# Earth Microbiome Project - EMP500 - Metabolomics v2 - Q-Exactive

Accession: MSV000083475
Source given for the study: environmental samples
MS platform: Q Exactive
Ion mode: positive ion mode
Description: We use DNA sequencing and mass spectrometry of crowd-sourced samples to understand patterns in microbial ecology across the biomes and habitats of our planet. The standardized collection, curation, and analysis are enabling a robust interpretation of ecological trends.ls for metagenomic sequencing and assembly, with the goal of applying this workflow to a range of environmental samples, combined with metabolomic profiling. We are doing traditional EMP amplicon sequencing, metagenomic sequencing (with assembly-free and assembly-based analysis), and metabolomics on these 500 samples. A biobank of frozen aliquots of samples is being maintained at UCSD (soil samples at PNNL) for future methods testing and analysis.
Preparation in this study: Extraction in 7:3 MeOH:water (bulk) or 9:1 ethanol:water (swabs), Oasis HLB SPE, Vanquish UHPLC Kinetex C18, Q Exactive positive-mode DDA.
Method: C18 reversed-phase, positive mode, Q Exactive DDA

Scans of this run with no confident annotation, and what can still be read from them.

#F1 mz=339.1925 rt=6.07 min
m/z 55.0547; ab 25; ion C4H7+
m/z 62.9820; ab 89
m/z 67.0545; ab 42; ion C5H7+
m/z 69.0702; ab 66; ion C5H9+
m/z 71.0856; ab 35; ion C5H11+
m/z 81.0700; ab 99; ion C6H9+
m/z 83.0491; ab 26; ion C5H7O+
m/z 83.0856; ab 43; ion C6H11+
m/z 93.0698; ab 53; ion C7H9+
m/z 95.0854; ab 103; ion C7H11+
m/z 97.1011; ab 30; ion C7H13+
m/z 99.0439; ab 26; ion C5H7O2+
m/z 99.0805; ab 29; ion C6H11O+
m/z 105.0700; ab 32; ion C8H9+
m/z 107.0855; ab 45; ion C8H11+
m/z 109.1011; ab 106; ion C8H13+
m/z 119.0853; ab 33; ion C9H11+
m/z 121.1009; ab 52; ion C9H13+
m/z 123.1168; ab 43; ion C9H15+
m/z 135.1167; ab 44; ion C10H15+
m/z 137.1325; ab 27; ion C10H17+
m/z 149.1327; ab 45; ion C11H17+ loss of C9H11NaO3
m/z 163.1476; ab 29; ion C12H19+ loss of C8H9NaO3
m/z 269.1116; ab 31
m/z 293.2839; ab 28
m/z 321.1801; ab 86
m/z 321.2784; ab 118
m/z 339.1917; ab 1000; ion C20H28NaO3+ precursor
Assignment: C20H28NaO3+; most likely C20H28O3 as [M+Na]+. No structure assigned.

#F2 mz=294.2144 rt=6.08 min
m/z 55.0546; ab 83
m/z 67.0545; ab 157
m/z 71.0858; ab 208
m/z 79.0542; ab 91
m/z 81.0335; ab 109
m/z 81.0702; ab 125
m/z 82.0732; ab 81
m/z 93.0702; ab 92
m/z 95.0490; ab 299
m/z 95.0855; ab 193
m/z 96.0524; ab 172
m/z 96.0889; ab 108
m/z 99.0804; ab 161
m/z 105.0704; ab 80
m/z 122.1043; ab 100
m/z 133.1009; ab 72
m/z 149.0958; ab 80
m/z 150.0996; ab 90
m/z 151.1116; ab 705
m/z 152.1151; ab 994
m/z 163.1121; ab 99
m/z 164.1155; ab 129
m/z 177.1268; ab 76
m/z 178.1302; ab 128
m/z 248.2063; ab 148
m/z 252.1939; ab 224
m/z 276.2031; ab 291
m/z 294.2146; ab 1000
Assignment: The ion is C18H29O3+. What was isolated is the M+1 isotope of that ion.

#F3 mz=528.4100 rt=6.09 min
m/z 57.0703; ab 302; ion C4H9+
m/z 69.0701; ab 20
m/z 71.0858; ab 374; ion C5H11+
m/z 73.0649; ab 57; ion C4H9O+
m/z 81.0700; ab 15
m/z 83.0856; ab 104; ion C6H11+
m/z 85.1012; ab 434; ion C6H13+
m/z 87.0440; ab 49; ion C4H7O2+
m/z 89.0597; ab 1000; ion C4H9O2+
m/z 93.0696; ab 21
m/z 97.1012; ab 18
m/z 99.0441; ab 14
m/z 99.1167; ab 54; ion C7H15+
m/z 107.0700; ab 23
m/z 117.0910; ab 70; ion C6H13O2+
m/z 133.0858; ab 592; ion C6H13O3+
m/z 139.1117; ab 17
m/z 141.1635; ab 48; ion C10H21+
m/z 177.1118; ab 200; ion C8H17O4+
m/z 195.1011; ab 18
m/z 221.1379; ab 30
m/z 229.2163; ab 19
m/z 239.1492; ab 17
m/z 273.2421; ab 33
m/z 327.2016; ab 18
m/z 371.2285; ab 55
m/z 447.3487; ab 26
m/z 511.3826; ab 54; ion C26H55O9+ loss of NH3
Assignment: [M+NH4]+ of C26H54O9; probably CCCCCCCCCCOCCOCCOCCOCCOCCOCCOCCOCCO or a near isomer. Class: Organooxygen compounds.
Ranked candidates for C26H54O9 [M+NH4]+: 71% CCCCCCCCCCOCCOCCOCCOCCOCCOCCOCCOCCO; 29% none of these

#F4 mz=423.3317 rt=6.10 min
m/z 55.0548; ab 14
m/z 57.0703; ab 295; ion C4H9+
m/z 67.0545; ab 17
m/z 69.0701; ab 40
m/z 71.0858; ab 402; ion C5H11+
m/z 73.0650; ab 51; ion C4H9O+
m/z 81.0699; ab 28
m/z 83.0856; ab 102; ion C6H11+
m/z 85.1012; ab 415; ion C6H13+
m/z 87.0441; ab 17
m/z 89.0597; ab 1000; ion C4H9O2+
m/z 93.0696; ab 14
m/z 95.0854; ab 35
m/z 97.0651; ab 15
m/z 97.1013; ab 17
m/z 99.1168; ab 56; ion C7H15+
m/z 107.0703; ab 36
m/z 107.0851; ab 14
m/z 109.1010; ab 19
m/z 121.1009; ab 16
m/z 133.0858; ab 460; ion C6H13O3+
m/z 141.1636; ab 25
m/z 142.0474; ab 31
m/z 177.1123; ab 103; ion C8H17O4+
m/z 180.9892; ab 27
m/z 195.1209; ab 20
m/z 239.1493; ab 20
m/z 283.1741; ab 51; ion C12H27O7+ loss of C10H20
Assignment: Tentatively CCCCCCCCCCOCCOCCOCCOCCOCCOCCO or a related isomer (C22H46O7, [M+H]+). Class: Organooxygen compounds.
Ranked candidates for C22H46O7 [M+H]+: 59% CCCCCCCCCCOCCOCCOCCOCCOCCOCCO; 41% none of these

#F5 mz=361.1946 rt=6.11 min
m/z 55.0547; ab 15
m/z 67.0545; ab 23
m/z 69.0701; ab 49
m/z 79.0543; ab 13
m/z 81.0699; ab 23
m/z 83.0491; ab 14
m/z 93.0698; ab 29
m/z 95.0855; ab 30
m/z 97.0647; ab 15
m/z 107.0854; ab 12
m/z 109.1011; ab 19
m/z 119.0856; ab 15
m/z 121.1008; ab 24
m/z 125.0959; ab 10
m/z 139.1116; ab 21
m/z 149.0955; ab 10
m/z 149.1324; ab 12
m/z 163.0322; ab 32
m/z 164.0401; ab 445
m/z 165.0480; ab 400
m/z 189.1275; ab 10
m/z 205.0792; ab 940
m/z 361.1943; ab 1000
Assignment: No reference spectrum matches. Formula candidates: C20H29N2O2S+ 0.38. By mass alone: 69.0701 C5H9+.

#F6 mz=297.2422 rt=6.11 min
m/z 55.0547; ab 295; ion C4H7+
m/z 57.0703; ab 505; ion C4H9+
m/z 67.0545; ab 617; ion C5H7+
m/z 69.0701; ab 379; ion C5H9+
m/z 71.0858; ab 377; ion C5H11+
m/z 79.0545; ab 256; ion C6H7+
m/z 81.0700; ab 1000; ion C6H9+
m/z 83.0856; ab 396; ion C6H11+
m/z 85.1010; ab 157; ion C6H13+
m/z 93.0700; ab 346; ion C7H9+
m/z 95.0856; ab 933; ion C7H11+
m/z 97.1012; ab 192; ion C7H13+
m/z 105.0699; ab 151; ion C8H9+ loss of C10H24O3
m/z 107.0853; ab 443; ion C8H11+ loss of C10H22O3
m/z 109.1012; ab 406; ion C8H13+ loss of C10H20O3
m/z 121.1011; ab 583; ion C9H13+ loss of C9H20O3
m/z 123.1167; ab 279; ion C9H15+ loss of C9H18O3
m/z 125.0962; ab 165; ion C8H13O+ loss of C10H20O2
m/z 131.0855; ab 163; ion C10H11+ loss of C8H22O3
m/z 133.1009; ab 173; ion C10H13+ loss of C8H20O3
m/z 135.1167; ab 319; ion C10H15+ loss of C8H18O3
m/z 141.1271; ab 147; ion C9H17O+ loss of C9H16O2
m/z 145.1011; ab 193; ion C11H13+ loss of C7H20O3
m/z 149.1328; ab 210; ion C11H17+ loss of C7H16O3
m/z 155.1433; ab 213; ion C10H19O+ loss of C8H14O2
m/z 243.2107; ab 170; ion C18H27+ loss of 3 H2O
m/z 261.2209; ab 299; ion C18H29O+ loss of 2 H2O
m/z 279.2318; ab 655; ion C18H31O2+ loss of H2O
Assignment: Tentatively the lipid FA 18:1;O2 (C18H34O4, [M+H-H2O]+).

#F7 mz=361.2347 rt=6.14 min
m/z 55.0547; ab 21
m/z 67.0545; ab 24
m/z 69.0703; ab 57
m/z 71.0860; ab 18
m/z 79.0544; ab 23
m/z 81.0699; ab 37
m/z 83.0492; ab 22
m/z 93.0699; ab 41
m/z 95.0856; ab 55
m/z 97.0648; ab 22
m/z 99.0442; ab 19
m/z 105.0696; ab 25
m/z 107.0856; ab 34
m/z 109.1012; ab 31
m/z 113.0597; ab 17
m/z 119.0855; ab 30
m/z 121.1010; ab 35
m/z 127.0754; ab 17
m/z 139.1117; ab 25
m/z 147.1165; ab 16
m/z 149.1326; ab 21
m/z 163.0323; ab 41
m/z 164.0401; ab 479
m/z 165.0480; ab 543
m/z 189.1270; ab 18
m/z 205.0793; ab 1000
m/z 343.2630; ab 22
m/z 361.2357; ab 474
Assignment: The ion is C20H34NaO4+. Another ion of the same compound would help confirm this. Much of the strong signal is not assigned to this ion.

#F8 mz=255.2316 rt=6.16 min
m/z 55.0547; ab 473; ion C4H7+
m/z 57.0702; ab 685; ion C4H9+ loss of C12H22O2
m/z 67.0544; ab 405; ion C5H7+ loss of C11H24O2
m/z 69.0702; ab 833; ion C5H9+ loss of C11H22O2
m/z 71.0858; ab 541; ion C5H11+ loss of C11H20O2
m/z 79.0544; ab 331; ion C6H7+ loss of C10H24O2
m/z 81.0701; ab 688; ion C6H9+ loss of C10H22O2
m/z 83.0852; ab 593; ion C6H11+ loss of C10H20O2
m/z 93.0698; ab 364; ion C7H9+ loss of C9H22O2
m/z 95.0852; ab 609; ion C7H11+ loss of C9H20O2
m/z 97.1012; ab 429; ion C7H13+ loss of C9H18O2
m/z 105.0699; ab 393; ion C8H9+ loss of C8H22O2
m/z 107.0855; ab 436; ion C8H11+ loss of C8H20O2
m/z 109.1011; ab 323; ion C8H13+ loss of C8H18O2
m/z 111.0804; ab 283; ion C7H11O+ loss of C9H20O
m/z 121.1010; ab 325; ion C9H13+ loss of C7H18O2
m/z 129.0697; ab 324
m/z 135.1166; ab 465; ion C10H15+ loss of C6H16O2
m/z 149.1323; ab 397
m/z 155.0857; ab 582
m/z 169.1010; ab 391
m/z 171.1167; ab 630
m/z 181.1003; ab 314
m/z 185.1329; ab 350
m/z 195.1171; ab 555
m/z 211.1483; ab 1000
m/z 219.2107; ab 402; ion C16H27+ loss of 2 H2O
m/z 237.1639; ab 990
Assignment: The ion is C16H31O2+.
